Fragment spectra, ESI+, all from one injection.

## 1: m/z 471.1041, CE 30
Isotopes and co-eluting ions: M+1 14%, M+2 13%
233.0592:17[C8H13N2O4S+] 199.0714:30[C8H11N2O4+] 179.0486:64 164.0198:28 162.0220:38[C5H8NO3S+] 158.0093:18 145.0608:25[C5H9N2O3+] 122.0635:100[C4H12NOS+] 105.0370:52[C4H9OS+] 76.0216:30[C2H6NS+]
Which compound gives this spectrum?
Tentatively Iberin-glutathione, C[S+]([O-])CCCN=C(S)SCC(NC(=O)CCC(N)C(=O)O)C(=O)NCC(=O)O or a related isomer (C15H26N4O7S3, [M+H]+). Likely class: Carboxylic acids and derivatives. (p = 0.51). Eluted at 536 s.
Ranked candidates for C15H26N4O7S3 [M+H]+: 0.38 Iberin-glutathione, C[S+]([O-])CCCN=C(S)SCC(NC(=O)CCC(N)C(=O)O)C(=O)NCC(=O)O; 0.62 not listed

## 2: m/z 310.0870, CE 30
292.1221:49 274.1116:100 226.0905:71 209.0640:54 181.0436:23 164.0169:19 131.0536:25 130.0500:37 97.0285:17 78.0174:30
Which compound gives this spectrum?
Fragments with one fitting formula: 130.0500 C5H8NO3+, 97.0285 C5H5O2+. The spectrum may be mixed. Eluted at 539 s.

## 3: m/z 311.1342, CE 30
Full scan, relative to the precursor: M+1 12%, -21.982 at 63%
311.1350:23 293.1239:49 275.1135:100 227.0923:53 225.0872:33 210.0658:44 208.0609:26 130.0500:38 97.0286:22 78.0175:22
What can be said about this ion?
Precursor loses H2O to 293.1239, 2 H2O to 275.1135. Fragments with one fitting formula: 130.0500 C5H8NO3+, 97.0286 C5H5O2+. Eluted at 538 s.

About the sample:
Organism or sample type: Arabidopsis thaliana
Mass spectrometer: Thermo Q Exactive HF hybrid Orbitrap
Run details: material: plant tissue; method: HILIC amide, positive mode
Title: Arabidopsis Nit1 knockout metabolomics
